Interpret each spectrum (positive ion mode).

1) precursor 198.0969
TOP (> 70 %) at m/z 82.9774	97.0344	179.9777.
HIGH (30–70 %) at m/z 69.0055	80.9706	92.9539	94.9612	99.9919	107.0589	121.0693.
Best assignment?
No annotation. The spectrum may be mixed. Retention 1035 s. Energy setting: 35.

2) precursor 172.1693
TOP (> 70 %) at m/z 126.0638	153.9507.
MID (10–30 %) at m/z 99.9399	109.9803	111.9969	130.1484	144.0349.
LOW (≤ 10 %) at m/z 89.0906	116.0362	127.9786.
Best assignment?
Ion formula probably C10H22NO+. Some main peaks are unassigned, so the spectrum may be mixed. Retention 1089 s. Energy setting: 35.

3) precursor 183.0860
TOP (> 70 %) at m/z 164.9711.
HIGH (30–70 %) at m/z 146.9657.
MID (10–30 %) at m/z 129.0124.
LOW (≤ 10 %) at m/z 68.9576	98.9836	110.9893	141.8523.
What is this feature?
Composition C6H15O6+; not identified further. A better scan would help confirm this. Some main peaks are unassigned, so the spectrum may be mixed. The spectrum may be mixed. Retention 1062 s. Energy setting: 35.

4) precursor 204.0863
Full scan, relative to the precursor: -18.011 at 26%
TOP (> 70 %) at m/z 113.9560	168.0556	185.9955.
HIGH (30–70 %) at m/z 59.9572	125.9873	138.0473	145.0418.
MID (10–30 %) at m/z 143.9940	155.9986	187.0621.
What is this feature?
Composition C8H14NO5+; not identified further. A better scan would help confirm this. Some main peaks are unassigned, so the spectrum may be mixed. Retention 1079 s. Energy setting: 35.

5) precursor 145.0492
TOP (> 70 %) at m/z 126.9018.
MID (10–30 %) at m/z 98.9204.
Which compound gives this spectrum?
Composition C6H9O4+; not identified further. A better scan would help confirm this. Some main peaks are unassigned, so the spectrum may be mixed. The spectrum may be mixed. Retention 1114 s. Energy setting: 35.

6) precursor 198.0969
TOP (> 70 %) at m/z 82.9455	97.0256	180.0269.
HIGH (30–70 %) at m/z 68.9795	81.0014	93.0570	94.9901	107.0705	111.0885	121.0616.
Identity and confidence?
Not annotated. The spectrum may be mixed. Retention 1067 s. Energy setting: 35.

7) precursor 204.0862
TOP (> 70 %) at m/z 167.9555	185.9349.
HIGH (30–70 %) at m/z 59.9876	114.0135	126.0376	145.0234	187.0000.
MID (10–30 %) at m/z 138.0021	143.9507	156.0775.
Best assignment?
Composition C8H14NO5+; not identified further. A better scan would help confirm this. Some main peaks are unassigned, so the spectrum may be mixed. Retention 1143 s. Energy setting: 35.

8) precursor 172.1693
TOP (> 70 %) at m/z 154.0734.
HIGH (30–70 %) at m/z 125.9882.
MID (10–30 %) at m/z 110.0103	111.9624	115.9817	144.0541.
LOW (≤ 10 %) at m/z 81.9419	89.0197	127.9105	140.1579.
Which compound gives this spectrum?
Ion formula probably C10H22NO+. Some main peaks are unassigned, so the spectrum may be mixed. The spectrum may be mixed. Retention 1055 s. Energy setting: 35.

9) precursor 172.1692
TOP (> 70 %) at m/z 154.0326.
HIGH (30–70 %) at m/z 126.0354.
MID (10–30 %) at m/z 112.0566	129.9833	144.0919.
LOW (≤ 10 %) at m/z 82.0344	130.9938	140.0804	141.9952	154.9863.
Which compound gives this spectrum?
Ion formula probably C10H22NO+. Some main peaks are unassigned, so the spectrum may be mixed. Retention 1122 s. Energy setting: 35.

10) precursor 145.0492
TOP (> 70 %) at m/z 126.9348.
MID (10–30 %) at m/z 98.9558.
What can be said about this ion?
Composition C6H9O4+; not identified further. A better scan would help confirm this. Some main peaks are unassigned, so the spectrum may be mixed. Retention 1145 s. Energy setting: 35.

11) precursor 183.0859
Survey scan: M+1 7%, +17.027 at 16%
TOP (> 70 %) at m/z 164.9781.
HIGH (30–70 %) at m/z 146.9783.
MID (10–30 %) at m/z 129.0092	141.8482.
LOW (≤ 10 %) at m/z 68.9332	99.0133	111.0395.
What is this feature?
Ion formula probably C6H15O6+. A better scan would help confirm this. Some main peaks are unassigned, so the spectrum may be mixed. Retention 1093 s. Energy setting: 35.

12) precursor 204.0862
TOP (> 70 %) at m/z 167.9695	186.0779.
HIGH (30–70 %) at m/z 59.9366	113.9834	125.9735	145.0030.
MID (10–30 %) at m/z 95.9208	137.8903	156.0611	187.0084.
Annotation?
Composition C8H14NO5+; not identified further. A better scan would help confirm this. Some main peaks are unassigned, so the spectrum may be mixed. Retention 1045 s. Energy setting: 35.

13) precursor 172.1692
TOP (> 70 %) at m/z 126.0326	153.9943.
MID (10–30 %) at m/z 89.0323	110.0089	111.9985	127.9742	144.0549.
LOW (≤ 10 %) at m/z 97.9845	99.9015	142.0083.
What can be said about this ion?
Ion formula probably C10H22NO+. Some main peaks are unassigned, so the spectrum may be mixed. Retention 1156 s. Energy setting: 35.

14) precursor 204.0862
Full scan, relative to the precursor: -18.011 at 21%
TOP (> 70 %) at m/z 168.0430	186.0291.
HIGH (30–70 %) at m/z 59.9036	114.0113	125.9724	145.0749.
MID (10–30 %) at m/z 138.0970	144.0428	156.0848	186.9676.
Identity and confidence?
Composition C8H14NO5+; not identified further. A better scan would help confirm this. Some main peaks are unassigned, so the spectrum may be mixed. Retention 1210 s. Energy setting: 35.

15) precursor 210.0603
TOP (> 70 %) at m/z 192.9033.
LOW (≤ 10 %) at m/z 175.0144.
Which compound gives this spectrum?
Composition C6H12NO7+; not identified further. A better scan would help confirm this. Some main peaks are unassigned, so the spectrum may be mixed. The spectrum may be mixed. Retention 1043 s. Energy setting: 35.

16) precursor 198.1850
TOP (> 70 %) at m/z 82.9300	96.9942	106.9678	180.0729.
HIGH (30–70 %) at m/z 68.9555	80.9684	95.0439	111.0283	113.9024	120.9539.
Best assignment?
Ion formula probably C12H24NO+. Some main peaks are unassigned, so the spectrum may be mixed. The spectrum may be mixed. Retention 1098 s. Energy setting: 35.

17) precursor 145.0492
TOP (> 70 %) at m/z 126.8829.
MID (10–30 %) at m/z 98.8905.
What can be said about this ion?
Composition C6H9O4+; not identified further. A better scan would help confirm this. Some main peaks are unassigned, so the spectrum may be mixed. Retention 1181 s. Energy setting: 35.

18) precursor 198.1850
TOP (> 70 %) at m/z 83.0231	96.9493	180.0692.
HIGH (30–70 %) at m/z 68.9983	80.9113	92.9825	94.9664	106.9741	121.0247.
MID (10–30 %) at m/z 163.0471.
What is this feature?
Not annotated. Retention 1062 s. Energy setting: 35.

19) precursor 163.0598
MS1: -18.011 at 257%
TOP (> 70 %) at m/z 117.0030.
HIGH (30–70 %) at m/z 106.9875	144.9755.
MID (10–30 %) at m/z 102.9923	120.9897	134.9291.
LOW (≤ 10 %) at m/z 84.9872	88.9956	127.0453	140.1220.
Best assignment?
Ion formula probably C6H11O5+. This ion alone may not settle the call. Some main peaks are unassigned, so the spectrum may be mixed. Retention 1066 s. Energy setting: 35.

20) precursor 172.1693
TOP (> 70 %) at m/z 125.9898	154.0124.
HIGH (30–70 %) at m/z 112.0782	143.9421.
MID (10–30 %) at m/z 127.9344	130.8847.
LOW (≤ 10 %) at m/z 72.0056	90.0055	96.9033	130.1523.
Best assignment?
Ion formula probably C10H22NO+. Some main peaks are unassigned, so the spectrum may be mixed. Retention 1191 s. Energy setting: 35.

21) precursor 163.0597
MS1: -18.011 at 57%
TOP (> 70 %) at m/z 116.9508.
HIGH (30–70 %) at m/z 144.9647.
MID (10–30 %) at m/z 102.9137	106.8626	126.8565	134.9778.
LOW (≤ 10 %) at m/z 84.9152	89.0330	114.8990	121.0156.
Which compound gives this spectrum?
Ion formula probably C6H11O5+. A better scan would help confirm this. Some main peaks are unassigned, so the spectrum may be mixed. Retention 1164 s. Energy setting: 35.

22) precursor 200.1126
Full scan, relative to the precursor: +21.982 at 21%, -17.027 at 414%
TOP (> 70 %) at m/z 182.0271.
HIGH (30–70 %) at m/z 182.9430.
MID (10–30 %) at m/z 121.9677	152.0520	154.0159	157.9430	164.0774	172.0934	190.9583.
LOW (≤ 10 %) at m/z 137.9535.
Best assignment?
Ion formula probably C6H18NO6+. This ion alone may not settle the call. Some main peaks are unassigned, so the spectrum may be mixed. Retention 1026 s. Energy setting: 35.

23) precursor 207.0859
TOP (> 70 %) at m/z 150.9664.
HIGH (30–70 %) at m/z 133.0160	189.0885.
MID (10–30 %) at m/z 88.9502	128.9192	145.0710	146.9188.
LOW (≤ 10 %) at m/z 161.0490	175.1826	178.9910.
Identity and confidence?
Composition C8H15O6+; not identified further. A better scan would help confirm this. Some main peaks are unassigned, so the spectrum may be mixed. Retention 1195 s. Energy setting: 35.

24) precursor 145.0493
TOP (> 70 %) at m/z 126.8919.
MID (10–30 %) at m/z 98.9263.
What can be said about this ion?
Composition C6H9O4+; not identified further. A better scan would help confirm this. Some main peaks are unassigned, so the spectrum may be mixed. Retention 1179 s. Energy setting: 35.

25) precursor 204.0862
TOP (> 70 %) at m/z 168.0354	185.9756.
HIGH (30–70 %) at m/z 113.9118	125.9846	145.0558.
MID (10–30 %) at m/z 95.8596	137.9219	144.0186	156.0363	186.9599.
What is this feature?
Ion formula probably C8H14NO5+. This ion alone may not settle the call. Some main peaks are unassigned, so the spectrum may be mixed. Retention 1177 s. Energy setting: 35.

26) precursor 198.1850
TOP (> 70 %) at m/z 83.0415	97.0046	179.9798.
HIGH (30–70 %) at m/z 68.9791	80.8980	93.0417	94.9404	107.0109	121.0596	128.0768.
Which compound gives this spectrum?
Ion formula probably C12H24NO+. Some main peaks are unassigned, so the spectrum may be mixed. The spectrum may be mixed. Retention 1134 s. Energy setting: 35.

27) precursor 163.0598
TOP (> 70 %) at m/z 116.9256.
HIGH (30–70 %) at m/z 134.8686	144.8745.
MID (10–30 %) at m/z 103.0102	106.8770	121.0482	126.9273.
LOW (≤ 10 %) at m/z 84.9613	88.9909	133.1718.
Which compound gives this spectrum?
Ion formula probably C6H11O5+. Some main peaks are unassigned, so the spectrum may be mixed. The spectrum may be mixed. Retention 1030 s. Energy setting: 35.

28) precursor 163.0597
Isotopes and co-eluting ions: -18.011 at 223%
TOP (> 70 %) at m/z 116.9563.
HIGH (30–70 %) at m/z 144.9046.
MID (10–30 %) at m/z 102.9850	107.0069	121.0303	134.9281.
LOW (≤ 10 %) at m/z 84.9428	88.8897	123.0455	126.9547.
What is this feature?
Ion formula probably C6H11O5+. A better scan would help confirm this. Some main peaks are unassigned, so the spectrum may be mixed. Retention 1131 s. Energy setting: 35.

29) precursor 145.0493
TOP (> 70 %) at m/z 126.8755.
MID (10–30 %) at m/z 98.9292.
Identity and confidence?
Ion formula probably C6H9O4+. Some main peaks are unassigned, so the spectrum may be mixed. Retention 1080 s. Energy setting: 35.

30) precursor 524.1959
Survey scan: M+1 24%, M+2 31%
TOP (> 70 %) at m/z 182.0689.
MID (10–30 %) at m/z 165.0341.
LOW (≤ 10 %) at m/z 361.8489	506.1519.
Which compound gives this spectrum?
No confident match or formula. Retention 1181 s. Energy setting: 35.

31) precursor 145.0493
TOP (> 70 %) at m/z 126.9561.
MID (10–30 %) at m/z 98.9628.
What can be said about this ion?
Composition C6H9O4+; not identified further. A better scan would help confirm this. Some main peaks are unassigned, so the spectrum may be mixed. The spectrum may be mixed. Retention 1112 s. Energy setting: 35.

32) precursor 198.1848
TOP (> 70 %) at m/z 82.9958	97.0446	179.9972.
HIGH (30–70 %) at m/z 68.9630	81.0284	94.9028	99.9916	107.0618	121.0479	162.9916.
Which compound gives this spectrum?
Ion formula probably C12H24NO+. Some main peaks are unassigned, so the spectrum may be mixed. The spectrum may be mixed. Retention 1203 s. Energy setting: 35.

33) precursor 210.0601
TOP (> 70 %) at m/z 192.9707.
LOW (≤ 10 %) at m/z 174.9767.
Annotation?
Ion formula probably C6H12NO7+. A better scan would help confirm this. Some main peaks are unassigned, so the spectrum may be mixed. Retention 1109 s. Energy setting: 35.

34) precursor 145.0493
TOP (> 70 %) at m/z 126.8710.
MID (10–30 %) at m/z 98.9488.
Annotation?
Composition C6H9O4+; not identified further. A better scan would help confirm this. Some main peaks are unassigned, so the spectrum may be mixed. Retention 1078 s. Energy setting: 35.

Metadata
Listed for the study as a whole: Petroselinum crispum, blank sample
Instrument: LTQ-FT (Thermo Fisher Scientific)
Run details: tissue: shoot; cultivar: Paramount; organism: Petroselinum crispum; treatment: greenhouse grown, 34S labeled
Dataset: LC-MS analysis of parsley
